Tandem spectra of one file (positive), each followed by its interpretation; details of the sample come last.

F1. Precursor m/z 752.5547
121.0697; 12 / 129.0286; 14 / 184.0505; 100 / 185.0552; 23 / 203.1599; 11 / 308.2924; 11 / 361.2625; 54 C22H35NO3+• / 362.2649; 16 / 392.2817; 52 C23H38NO4+ / 613.5526; 16 C41H73O3+
-> Tentative composition C43H79NO7P+. This scan alone may not settle the call. Elutes at 346 s.

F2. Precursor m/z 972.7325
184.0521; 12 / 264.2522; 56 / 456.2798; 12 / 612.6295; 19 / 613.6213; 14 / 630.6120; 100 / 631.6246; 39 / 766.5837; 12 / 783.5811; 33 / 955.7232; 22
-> Tentative composition C54H102NO13+. Elutes at 372 s.

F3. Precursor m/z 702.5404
184.0513; 16 / 265.2381; 8 / 266.2657; 8 / 279.2560; 15 / 280.2573; 8 / 339.2765; 100 / 340.2815; 28 / 364.2497; 21 C21H34NO4+ / 561.5199; 8 C37H69O3+ / 563.5407; 9 C37H71O3+
-> Tentatively the lipid PE O-34:2 (C39H76NO7P, [M+H]+). Elutes at 404 s.

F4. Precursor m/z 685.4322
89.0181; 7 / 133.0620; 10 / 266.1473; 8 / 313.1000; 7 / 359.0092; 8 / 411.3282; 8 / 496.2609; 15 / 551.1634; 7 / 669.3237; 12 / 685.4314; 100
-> Tentative composition C42H63NaO4P+. This ion alone may not settle the call. Elutes at 404 s.

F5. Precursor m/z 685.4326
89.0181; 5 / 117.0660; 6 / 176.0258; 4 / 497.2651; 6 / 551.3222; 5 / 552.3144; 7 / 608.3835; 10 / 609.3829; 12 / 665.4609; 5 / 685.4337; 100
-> Tentative composition C42H63NaO4P+. This ion alone may not settle the call. Elutes at 407 s.

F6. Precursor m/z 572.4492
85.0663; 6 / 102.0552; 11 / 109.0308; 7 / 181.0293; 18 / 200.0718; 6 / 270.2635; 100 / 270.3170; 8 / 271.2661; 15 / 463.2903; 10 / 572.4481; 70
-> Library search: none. No confident formula. Low-mass fragments fit 102.0552 C4H8NO2+. Elutes at 410 s.

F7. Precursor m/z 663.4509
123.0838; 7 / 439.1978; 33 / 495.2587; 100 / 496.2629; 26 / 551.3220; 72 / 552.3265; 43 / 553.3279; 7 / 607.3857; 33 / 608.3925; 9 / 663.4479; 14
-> Ion formula C42H64O4P+; adduct and structure open. This scan alone may not settle the call. Some main peaks are unassigned, so the spectrum may be mixed. Elutes at 422 s.

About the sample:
Organism or sample type: Homo sapiens
Mass spectrometer: maXis
Method: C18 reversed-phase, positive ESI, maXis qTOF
Material: mouth rinse
Data set: Cross Sectional CF Sputum Samples
